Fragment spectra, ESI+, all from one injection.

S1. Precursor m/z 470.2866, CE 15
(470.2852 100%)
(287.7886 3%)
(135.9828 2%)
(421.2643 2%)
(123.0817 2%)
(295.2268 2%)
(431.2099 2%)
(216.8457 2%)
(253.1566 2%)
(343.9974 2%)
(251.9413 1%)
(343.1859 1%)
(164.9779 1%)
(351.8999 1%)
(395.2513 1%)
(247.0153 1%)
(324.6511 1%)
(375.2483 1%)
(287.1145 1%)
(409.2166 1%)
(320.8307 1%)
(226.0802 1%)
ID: Ion formula C26H41NNaO5+; adduct and structure open. A better scan would help confirm this. Retention 434 s.

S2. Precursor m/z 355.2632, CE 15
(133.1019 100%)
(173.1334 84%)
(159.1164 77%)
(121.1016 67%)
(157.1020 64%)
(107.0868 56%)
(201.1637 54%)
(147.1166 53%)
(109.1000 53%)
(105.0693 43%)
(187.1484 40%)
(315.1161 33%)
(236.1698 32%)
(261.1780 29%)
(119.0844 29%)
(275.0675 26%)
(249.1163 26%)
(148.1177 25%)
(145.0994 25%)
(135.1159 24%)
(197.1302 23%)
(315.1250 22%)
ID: Tentative composition C24H35O2+. Estimated probability 0.89. Retention 435 s.
Fragment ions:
m/z 105.0693 C8H9+
m/z 107.0868 C8H11+
m/z 109.1000 C8H13+
m/z 119.0844 C9H11+
m/z 121.1016 C9H13+
m/z 133.1019 C10H13+
m/z 135.1159 C10H15+
m/z 147.1166 C11H15+
m/z 157.1020 C12H13+
m/z 159.1164 C12H15+
m/z 173.1334 C13H17+
m/z 187.1484 C14H19+
m/z 201.1637 C15H21+

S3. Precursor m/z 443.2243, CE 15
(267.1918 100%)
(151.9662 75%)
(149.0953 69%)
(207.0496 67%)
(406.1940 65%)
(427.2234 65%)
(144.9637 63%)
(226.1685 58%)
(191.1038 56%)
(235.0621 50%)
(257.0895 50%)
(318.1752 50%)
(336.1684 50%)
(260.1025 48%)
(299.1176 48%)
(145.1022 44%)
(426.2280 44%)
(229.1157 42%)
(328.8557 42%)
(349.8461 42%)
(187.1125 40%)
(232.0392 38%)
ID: Tentative composition C20H36NaO9+. A better scan would help confirm this. Much of the strong signal is not assigned to this ion. Retention 438 s.

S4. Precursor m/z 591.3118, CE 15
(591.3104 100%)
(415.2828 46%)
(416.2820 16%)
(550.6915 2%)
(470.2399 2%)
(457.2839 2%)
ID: Ion formula C30H48NaO10+; adduct and structure open. A better scan would help confirm this. Estimated probability 0.91. Retention 439 s.
Fragment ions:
m/z 415.2828 C24H40NaO4+
m/z 457.2839 C24H41O8+
m/z 591.3104 C30H48NaO10+ precursor

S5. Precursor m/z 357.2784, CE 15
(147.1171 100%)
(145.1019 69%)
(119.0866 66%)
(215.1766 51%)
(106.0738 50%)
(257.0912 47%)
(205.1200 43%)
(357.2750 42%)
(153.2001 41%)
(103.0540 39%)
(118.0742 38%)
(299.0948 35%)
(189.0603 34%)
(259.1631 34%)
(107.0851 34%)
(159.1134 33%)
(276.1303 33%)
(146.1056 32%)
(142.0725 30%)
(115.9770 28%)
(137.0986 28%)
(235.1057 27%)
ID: Tentative composition C24H37O2+. Much of the strong signal is not assigned to this ion. Retention 440 s.

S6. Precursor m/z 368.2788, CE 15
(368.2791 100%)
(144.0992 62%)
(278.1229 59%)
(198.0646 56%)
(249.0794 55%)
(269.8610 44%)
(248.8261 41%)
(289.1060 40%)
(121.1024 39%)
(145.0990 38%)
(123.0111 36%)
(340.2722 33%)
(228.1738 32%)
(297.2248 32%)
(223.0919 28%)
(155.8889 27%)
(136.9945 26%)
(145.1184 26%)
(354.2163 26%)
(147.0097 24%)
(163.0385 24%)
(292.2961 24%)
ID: Tentative composition C21H38NO4+. A better scan would help confirm this. Much of the strong signal is not assigned to this ion. Retention 442 s.

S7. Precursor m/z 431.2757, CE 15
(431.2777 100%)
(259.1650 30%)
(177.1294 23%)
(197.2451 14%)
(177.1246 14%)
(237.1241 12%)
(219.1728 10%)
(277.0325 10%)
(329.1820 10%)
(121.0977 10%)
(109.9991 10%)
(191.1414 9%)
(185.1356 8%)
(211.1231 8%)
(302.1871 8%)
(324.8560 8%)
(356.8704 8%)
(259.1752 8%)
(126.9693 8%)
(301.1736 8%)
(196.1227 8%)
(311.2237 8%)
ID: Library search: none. Formula: undetermined. Retention 442 s.

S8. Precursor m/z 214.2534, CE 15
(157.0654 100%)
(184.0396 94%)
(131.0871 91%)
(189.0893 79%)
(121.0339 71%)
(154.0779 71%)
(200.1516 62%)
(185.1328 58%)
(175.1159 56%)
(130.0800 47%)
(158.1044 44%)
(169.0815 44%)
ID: Tentative composition C14H32N+. A better scan would help confirm this. Much of the strong signal is not assigned to this ion. Retention 443 s.

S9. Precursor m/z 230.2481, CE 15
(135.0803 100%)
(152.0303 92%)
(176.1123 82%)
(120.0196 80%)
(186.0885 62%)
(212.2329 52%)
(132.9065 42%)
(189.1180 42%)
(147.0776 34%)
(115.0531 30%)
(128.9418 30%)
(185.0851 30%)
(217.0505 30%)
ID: Tentative composition C14H32NO+. A better scan would help confirm this. Much of the strong signal is not assigned to this ion. Retention 445 s.

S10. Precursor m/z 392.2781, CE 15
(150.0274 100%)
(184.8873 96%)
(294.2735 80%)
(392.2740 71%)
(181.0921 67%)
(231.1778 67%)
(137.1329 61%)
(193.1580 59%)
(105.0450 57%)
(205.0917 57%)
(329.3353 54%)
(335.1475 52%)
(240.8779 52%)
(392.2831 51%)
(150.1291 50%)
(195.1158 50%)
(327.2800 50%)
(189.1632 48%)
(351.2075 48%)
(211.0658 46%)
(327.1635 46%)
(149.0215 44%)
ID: Tentative composition C23H38NO4+. A better scan would help confirm this. Much of the strong signal is not assigned to this ion. Retention 446 s.

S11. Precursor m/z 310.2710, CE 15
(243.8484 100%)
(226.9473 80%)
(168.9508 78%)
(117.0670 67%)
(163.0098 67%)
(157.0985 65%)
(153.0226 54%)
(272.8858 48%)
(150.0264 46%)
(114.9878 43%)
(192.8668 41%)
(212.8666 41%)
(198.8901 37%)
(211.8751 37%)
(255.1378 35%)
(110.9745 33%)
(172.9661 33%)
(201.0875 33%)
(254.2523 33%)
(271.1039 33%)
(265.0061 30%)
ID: Tentative composition C17H37NNaO2+. This ion alone may not settle the call. Much of the strong signal is not assigned to this ion. Retention 448 s.

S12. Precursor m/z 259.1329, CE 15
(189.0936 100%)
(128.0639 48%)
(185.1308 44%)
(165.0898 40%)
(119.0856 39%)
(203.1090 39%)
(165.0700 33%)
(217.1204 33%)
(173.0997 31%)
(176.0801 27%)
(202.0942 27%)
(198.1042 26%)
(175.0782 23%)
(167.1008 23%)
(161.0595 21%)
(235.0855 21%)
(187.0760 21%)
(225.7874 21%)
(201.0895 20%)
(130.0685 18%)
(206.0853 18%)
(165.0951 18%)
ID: Tentative composition C16H19O3+. Much of the strong signal is not assigned to this ion. Retention 450 s.

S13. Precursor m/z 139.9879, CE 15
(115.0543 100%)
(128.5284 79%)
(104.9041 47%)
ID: Reads as inorganic or metal-containing ion. A better scan would help confirm this. Estimated probability 0.76. The spectrum may be mixed. Retention 453 s.

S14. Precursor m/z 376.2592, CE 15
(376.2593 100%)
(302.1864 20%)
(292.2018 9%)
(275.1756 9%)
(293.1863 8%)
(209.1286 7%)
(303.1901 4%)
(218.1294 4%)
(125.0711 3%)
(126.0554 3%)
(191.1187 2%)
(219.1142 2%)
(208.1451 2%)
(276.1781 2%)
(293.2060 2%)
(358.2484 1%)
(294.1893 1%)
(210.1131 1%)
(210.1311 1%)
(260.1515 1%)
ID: Likely CC(C)(C)C(=O)Nc1cc(NC(=O)C(C)(C)C)cc(NC(=O)C(C)(C)C)c1 (C21H33N3O3, [M+H]+). Likely class: Benzene and substituted derivatives. Estimated probability 0.70. Retention 458 s.
Fragment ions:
m/z 125.0711 C6H9N2O+
m/z 126.0554 C6H8NO2+
m/z 191.1187 C11H15N2O+
m/z 208.1451 C11H18N3O+
m/z 209.1286 C11H17N2O2+
m/z 210.1131 C11H16NO3+
m/z 218.1294 C12H16N3O+
m/z 219.1142 C12H15N2O2+
m/z 275.1756 C16H23N2O2+ (*c1cc(NC(=O)C(C)(C)C)cc(NC(=O)C(C)(C)C)c1)
m/z 292.2018 C16H26N3O2+ (*Nc1cc(NC(=O)C(C)(C)C)cc(NC(=O)C(C)(C)C)c1)
m/z 293.1863 C16H25N2O3+ (C5H9N lost)
m/z 302.1864 C17H24N3O2+ (C4H10O lost)
m/z 358.2484 C21H32N3O2+ (H2O lost)
m/z 376.2593 C21H34N3O3+ precursor
Structure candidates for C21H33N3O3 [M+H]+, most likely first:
CC(C)(C)C(=O)Nc1cc(NC(=O)C(C)(C)C)cc(NC(=O)C(C)(C)C)c1 0.70
other 0.30

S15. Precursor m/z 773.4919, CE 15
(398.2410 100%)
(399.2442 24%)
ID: Tentative composition C42H66N6NaO6+. Estimated probability 0.53. Retention 459 s.

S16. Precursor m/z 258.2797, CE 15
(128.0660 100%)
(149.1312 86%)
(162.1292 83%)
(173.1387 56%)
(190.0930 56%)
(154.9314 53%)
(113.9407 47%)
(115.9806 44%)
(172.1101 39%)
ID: Tentative composition C16H36NO+. A better scan would help confirm this. Much of the strong signal is not assigned to this ion. Retention 463 s.

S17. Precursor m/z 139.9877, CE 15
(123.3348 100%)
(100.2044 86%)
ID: Reads as inorganic or metal-containing ion. A better scan would help confirm this. Estimated probability 0.77. The spectrum may be mixed. Retention 470 s.

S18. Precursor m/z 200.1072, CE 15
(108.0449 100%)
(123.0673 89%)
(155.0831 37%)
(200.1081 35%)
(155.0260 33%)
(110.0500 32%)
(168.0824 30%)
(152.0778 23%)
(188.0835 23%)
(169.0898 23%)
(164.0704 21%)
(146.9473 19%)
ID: Tentative composition C13H14NO+. Estimated probability 0.84. Retention 473 s.
Fragment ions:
m/z 108.0449 C6H6NO+ (C7H8 lost)
m/z 168.0824 C12H10N+ (CH4O lost)
m/z 200.1081 C13H14NO+ precursor
Structure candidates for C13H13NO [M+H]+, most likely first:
4-methoxy-N-phenylaniline, COc1ccc(Nc2ccccc2)cc1 0.27
4-anilino-3-methylphenol, Cc1cc(O)ccc1Nc1ccccc1 0.04
other 0.69

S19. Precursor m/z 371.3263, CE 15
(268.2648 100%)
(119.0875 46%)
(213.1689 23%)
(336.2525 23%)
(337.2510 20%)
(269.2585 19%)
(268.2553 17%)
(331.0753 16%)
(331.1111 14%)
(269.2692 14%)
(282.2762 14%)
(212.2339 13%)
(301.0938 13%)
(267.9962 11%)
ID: Tentative composition C21H43N2O3+. A better scan would help confirm this. Much of the strong signal is not assigned to this ion. Retention 476 s.

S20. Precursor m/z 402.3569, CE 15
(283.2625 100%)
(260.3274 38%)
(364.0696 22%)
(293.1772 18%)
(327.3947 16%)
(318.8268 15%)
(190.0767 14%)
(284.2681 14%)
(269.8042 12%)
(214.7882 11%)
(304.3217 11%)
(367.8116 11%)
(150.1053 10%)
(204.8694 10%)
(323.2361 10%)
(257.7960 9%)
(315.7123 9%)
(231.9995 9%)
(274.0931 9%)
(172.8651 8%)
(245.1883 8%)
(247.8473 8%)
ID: Ion formula C23H48NO4+; adduct and structure open. A better scan would help confirm this. Retention 490 s.

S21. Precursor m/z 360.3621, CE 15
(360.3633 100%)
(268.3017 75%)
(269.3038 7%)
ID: Tentatively Cetalkonium, CCCCCCCCCCCCCCCC[N+](C)(C)Cc1ccccc1 or a related isomer (C25H46N, [M]+). Likely class: Benzene and substituted derivatives. Estimated probability 0.58. Retention 506 s.
Fragment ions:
m/z 268.3017 C18H38N+ (C7H8 lost)
m/z 360.3633 C25H46N+ precursor
Structure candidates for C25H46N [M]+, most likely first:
Cetalkonium, CCCCCCCCCCCCCCCC[N+](C)(C)Cc1ccccc1 0.58
benzyl-diethyl-tetradecylazanium, CCCCCCCCCCCCCC[N+](CC)(CC)Cc1ccccc1 0.04
other 0.38

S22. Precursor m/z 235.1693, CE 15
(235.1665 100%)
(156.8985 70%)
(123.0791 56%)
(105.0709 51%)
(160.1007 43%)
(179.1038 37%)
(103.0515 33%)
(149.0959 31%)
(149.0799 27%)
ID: Tentative composition C15H23O2+. Retention 507 s.

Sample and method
Acquired on: Waters SYNAPT G2-S
